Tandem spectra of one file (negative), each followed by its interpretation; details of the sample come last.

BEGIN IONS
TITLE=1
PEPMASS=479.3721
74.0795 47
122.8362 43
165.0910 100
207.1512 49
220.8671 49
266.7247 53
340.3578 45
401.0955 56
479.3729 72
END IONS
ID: Composition C29H51O5-; not identified further. A better scan would help confirm this. The spectrum may be mixed. Observed at 5.6 min. Collision energy 35.

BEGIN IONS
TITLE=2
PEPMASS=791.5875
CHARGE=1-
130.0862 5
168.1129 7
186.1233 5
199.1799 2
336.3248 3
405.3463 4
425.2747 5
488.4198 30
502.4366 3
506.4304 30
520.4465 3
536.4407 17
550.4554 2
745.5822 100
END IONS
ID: Best ion formula, uncertain: C42H84N2O9P-. A better scan would help confirm this. Confidence 0.73. Observed at 5.6 min. Collision energy 35.
Fragment ions: 745.5822 = C41H82N2O7P- (CH2O2 lost); 536.4407 = C29H63NO5P-; 506.4304 = C28H61NO4P-; 488.4198 = C28H59NO3P-; 130.0862 = C6H12NO2-

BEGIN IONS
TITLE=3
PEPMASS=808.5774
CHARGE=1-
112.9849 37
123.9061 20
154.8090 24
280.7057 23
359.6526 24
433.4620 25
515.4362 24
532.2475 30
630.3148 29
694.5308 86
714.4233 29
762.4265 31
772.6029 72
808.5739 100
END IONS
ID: Best ion formula, uncertain: C42H83NO11P-. A better scan would help confirm this. Much of the strong signal is not assigned to this ion. Observed at 5.7 min. Collision energy 35.

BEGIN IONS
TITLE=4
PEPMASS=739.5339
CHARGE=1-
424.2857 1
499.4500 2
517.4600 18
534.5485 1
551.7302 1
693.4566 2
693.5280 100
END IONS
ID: Best ion formula, uncertain: C42H75O10-. Another ion of the same compound would help confirm this. Confidence 0.52. Observed at 5.7 min. Collision energy 35.
Fragment ions: 693.5280 = C41H73O8- (CH2O2 lost); 517.4600 = C34H61O3-

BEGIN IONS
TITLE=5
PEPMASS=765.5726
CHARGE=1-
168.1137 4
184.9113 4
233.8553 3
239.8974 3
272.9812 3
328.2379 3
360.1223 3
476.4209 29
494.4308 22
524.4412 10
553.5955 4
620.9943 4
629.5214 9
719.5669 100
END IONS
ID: Best ion formula, uncertain: C40H82N2O9P-. A better scan would help confirm this. Confidence 0.72. Observed at 5.7 min. Collision energy 35.
Fragment ions: 719.5669 = C39H80N2O7P- (CH2O2 lost); 524.4412 = C28H63NO5P-; 494.4308 = C27H61NO4P-; 476.4209 = C27H59NO3P-

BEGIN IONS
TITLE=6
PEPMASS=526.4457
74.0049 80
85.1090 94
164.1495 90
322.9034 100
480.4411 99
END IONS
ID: Best ion formula, uncertain: C31H60NO5-. Much of the strong signal is not assigned to this ion. Observed at 5.7 min. Collision energy 35.

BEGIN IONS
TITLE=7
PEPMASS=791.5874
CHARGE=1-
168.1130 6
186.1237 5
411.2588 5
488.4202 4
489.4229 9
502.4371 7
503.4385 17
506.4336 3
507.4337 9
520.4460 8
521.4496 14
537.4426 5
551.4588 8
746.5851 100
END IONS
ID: Best ion formula, uncertain: C42H84N2O9P-. A better scan would help confirm this. Observed at 5.7 min. Collision energy 35.

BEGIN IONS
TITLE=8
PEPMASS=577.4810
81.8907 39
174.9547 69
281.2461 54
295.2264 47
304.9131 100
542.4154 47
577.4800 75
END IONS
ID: Composition C36H65O5-; not identified further. A better scan would help confirm this. Much of the strong signal is not assigned to this ion. The spectrum may be mixed. Observed at 5.7 min. Collision energy 35.

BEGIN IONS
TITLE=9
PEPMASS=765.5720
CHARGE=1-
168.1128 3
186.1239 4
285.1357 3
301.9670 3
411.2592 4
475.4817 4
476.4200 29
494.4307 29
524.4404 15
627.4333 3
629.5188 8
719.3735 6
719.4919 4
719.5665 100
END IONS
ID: Best ion formula, uncertain: C42H77N4O8-. A better scan would help confirm this. Confidence 0.70. Observed at 5.8 min. Collision energy 35.
Fragment ions: 719.5665 = C41H75N4O6- (CH2O2 lost); 476.4200 = C29H54N3O2-; 186.1239 = C8H16N3O2-

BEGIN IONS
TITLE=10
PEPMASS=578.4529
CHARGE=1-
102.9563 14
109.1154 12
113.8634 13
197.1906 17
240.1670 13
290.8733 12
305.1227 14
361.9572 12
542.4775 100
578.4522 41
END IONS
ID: Neutral losses: HCl to 542.4775. Formula candidates: C32H65ClNO5- 0.15. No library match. Observed at 5.8 min. Collision energy 35.

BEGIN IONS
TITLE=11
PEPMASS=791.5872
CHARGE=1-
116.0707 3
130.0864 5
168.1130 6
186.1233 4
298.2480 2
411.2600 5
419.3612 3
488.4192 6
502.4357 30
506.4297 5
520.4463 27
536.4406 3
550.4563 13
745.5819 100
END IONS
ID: Best ion formula, uncertain: C42H84N2O9P-. A better scan would help confirm this. Confidence 0.73. Observed at 5.8 min. Collision energy 35.
Fragment ions: 745.5819 = C41H82N2O7P- (CH2O2 lost); 550.4563 = C30H65NO5P-; 520.4463 = C29H63NO4P-; 506.4297 = C28H61NO4P-; 502.4357 = C29H61NO3P-; 488.4192 = C28H59NO3P-; 130.0864 = C6H12NO2-

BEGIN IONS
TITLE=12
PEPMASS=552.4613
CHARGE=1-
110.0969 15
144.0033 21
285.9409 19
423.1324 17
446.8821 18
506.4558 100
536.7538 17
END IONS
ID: Best ion formula, uncertain: C33H62NO5-. Confidence 0.66. Observed at 5.8 min. Collision energy 35.
Fragment ions: 506.4558 = C32H60NO3- (CH2O2 lost); 110.0969 = C7H12N-

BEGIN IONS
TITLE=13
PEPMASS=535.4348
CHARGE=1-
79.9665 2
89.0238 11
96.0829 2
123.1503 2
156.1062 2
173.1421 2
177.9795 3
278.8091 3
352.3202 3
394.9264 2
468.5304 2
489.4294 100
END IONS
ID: Best ion formula, uncertain: C33H59O5-. Confidence 0.70. Observed at 5.8 min. Collision energy 35.
Fragment ions: 489.4294 = C32H57O3- (CH2O2 lost); 89.0238 = C3H5O3-

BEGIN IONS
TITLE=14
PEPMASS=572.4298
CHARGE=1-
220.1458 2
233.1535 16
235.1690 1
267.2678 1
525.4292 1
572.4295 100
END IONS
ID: Best ion formula, uncertain: C35H58NO5-. Confidence 0.52. Observed at 5.8 min. Collision energy 35.
Fragment ions: 572.4295 = precursor; 267.2678 = C18H35O-; 235.1690 = C15H23O2-; 233.1535 = C15H21O2-

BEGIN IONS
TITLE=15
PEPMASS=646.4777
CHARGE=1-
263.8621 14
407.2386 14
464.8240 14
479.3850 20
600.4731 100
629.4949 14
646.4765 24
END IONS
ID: Neutral losses: CH2O2 to 600.4731. Formula candidates: C35H69NO7P- 0.26; C37H64N3O6- 0.16. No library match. Observed at 5.8 min. Collision energy 35.

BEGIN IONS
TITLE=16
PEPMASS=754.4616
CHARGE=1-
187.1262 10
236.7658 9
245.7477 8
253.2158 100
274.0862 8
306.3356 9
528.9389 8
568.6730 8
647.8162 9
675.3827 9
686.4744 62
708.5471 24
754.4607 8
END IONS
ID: Formula candidates: C40H69NO10P- 0.28. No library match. Observed at 5.8 min. Collision energy 35.

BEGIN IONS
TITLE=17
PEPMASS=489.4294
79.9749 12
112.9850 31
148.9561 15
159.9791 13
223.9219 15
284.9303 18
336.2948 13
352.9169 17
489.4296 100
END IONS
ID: Best ion formula, uncertain: C32H57O3-. Another ion of the same compound would help confirm this. Much of the strong signal is not assigned to this ion. Observed at 5.8 min. Collision energy 35.

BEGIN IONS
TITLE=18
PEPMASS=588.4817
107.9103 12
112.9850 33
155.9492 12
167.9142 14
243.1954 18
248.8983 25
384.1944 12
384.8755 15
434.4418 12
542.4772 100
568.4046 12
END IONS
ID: Best ion formula, uncertain: C33H66NO7-. Much of the strong signal is not assigned to this ion. The spectrum may be mixed. Observed at 5.8 min. Collision energy 35.

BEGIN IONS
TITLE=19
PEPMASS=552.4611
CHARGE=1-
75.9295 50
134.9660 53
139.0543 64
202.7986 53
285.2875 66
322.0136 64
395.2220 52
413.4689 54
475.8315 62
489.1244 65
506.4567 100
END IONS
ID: Best ion formula, uncertain: C33H62NO5-. Much of the strong signal is not assigned to this ion. Observed at 5.8 min. Collision energy 35.

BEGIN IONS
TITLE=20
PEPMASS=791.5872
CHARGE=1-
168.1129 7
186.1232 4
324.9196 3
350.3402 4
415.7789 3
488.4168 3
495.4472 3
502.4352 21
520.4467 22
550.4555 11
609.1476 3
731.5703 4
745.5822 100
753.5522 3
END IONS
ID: Best ion formula, uncertain: C42H84N2O9P-. A better scan would help confirm this. Confidence 0.73. Observed at 5.8 min. Collision energy 35.
Fragment ions: 745.5822 = C41H82N2O7P- (CH2O2 lost); 550.4555 = C30H65NO5P-; 520.4467 = C29H63NO4P-; 502.4352 = C29H61NO3P-

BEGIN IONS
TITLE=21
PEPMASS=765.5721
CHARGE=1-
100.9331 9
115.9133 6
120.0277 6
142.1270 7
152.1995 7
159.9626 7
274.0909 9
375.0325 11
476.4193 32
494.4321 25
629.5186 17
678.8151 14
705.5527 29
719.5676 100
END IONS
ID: Neutral losses: CH2O2 to 719.5676, C2H4O2 to 705.5527. No formula scored well. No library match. Observed at 5.8 min. Collision energy 35.

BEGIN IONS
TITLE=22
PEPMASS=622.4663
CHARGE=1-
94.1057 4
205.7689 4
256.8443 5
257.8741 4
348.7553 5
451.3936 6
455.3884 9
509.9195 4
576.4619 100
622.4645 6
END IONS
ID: Best ion formula, uncertain: C36H64NO7-. A better scan would help confirm this. Confidence 0.70. Observed at 5.8 min. Collision energy 35.
Fragment ions: 622.4645 = precursor; 576.4619 = C35H62NO5- (CH2O2 lost); 455.3884 = C31H51O2- (C5H13NO5 lost)

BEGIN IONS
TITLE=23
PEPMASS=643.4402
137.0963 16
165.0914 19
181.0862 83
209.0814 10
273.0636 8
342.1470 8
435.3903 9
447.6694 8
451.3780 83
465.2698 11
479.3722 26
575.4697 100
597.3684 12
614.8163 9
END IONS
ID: Best ion formula, uncertain: C35H63O10-. Confidence 0.61. Observed at 5.9 min. Collision energy 35.
Fragment ions: 479.3722 = C29H51O5- (C6H12O5 lost); 465.2698 = C22H41O10- (C13H22 lost); 451.3780 = C28H51O4- (C7H12O6 lost); 209.0814 = C11H13O4-; 181.0862 = C10H13O3-; 165.0914 = C10H13O2-; 137.0963 = C9H13O-

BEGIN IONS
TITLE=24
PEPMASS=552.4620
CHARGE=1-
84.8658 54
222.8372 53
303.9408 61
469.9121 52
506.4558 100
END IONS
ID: Best ion formula, uncertain: C33H62NO5-. Much of the strong signal is not assigned to this ion. Observed at 5.9 min. Collision energy 35.

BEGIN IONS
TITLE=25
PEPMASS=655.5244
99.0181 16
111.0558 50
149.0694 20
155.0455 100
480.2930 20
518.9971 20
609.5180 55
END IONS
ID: Best ion formula, uncertain: C37H71N2O7-. Another ion of the same compound would help confirm this. Confidence 0.71. Observed at 5.9 min. Collision energy 35.
Fragment ions: 609.5180 = C36H69N2O5- (CH2O2 lost); 155.0455 = C6H7N2O3-; 111.0558 = C5H7N2O-; 99.0181 = C3H3N2O2-

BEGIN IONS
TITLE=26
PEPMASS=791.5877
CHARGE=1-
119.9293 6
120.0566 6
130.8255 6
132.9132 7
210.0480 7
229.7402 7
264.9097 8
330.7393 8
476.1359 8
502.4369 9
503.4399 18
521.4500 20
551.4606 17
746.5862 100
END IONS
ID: Best ion formula, uncertain: C42H84N2O9P-. A better scan would help confirm this. Confidence 0.73. Observed at 5.9 min. Collision energy 35.
Fragment ions: 503.4399 = C28H59N2O5-; 502.4369 = C29H61NO3P-

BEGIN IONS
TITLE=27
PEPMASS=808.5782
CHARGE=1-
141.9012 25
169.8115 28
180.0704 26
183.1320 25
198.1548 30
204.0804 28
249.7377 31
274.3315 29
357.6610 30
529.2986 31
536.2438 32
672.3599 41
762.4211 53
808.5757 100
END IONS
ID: Best ion formula, uncertain: C42H83NO11P-. A better scan would help confirm this. Much of the strong signal is not assigned to this ion. Observed at 5.9 min. Collision energy 35.

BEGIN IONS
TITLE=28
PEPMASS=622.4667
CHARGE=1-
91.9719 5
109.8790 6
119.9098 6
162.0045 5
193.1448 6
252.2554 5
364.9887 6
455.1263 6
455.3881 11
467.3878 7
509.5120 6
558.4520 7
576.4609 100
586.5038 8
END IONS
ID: Best ion formula, uncertain: C36H64NO7-. A better scan would help confirm this. Confidence 0.70. Observed at 5.9 min. Collision energy 35.
Fragment ions: 576.4609 = C35H62NO5- (CH2O2 lost); 558.4520 = C35H60NO4- (CH2O2 + H2O lost); 455.3881 = C31H51O2- (C5H13NO5 lost); 193.1448 = C9H21O4-; 162.0045 = C4H4NO6-

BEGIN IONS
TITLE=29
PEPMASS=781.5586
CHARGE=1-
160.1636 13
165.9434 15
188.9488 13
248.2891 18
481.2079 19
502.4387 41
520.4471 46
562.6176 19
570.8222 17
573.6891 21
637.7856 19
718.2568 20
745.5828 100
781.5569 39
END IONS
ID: Neutral losses: HCl to 745.5828. No formula scored well. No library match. Observed at 5.9 min. Collision energy 35.

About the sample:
Organism: Homo sapiens
Acquired on: Obitrap ID-X Tribrid
Run details: decomposition stage: Skeletonised; clinical group: deceased body donor; time: 834 days post-mortem; material: tibial bone; method: HILIC, negative ESI, metabolomics
Title: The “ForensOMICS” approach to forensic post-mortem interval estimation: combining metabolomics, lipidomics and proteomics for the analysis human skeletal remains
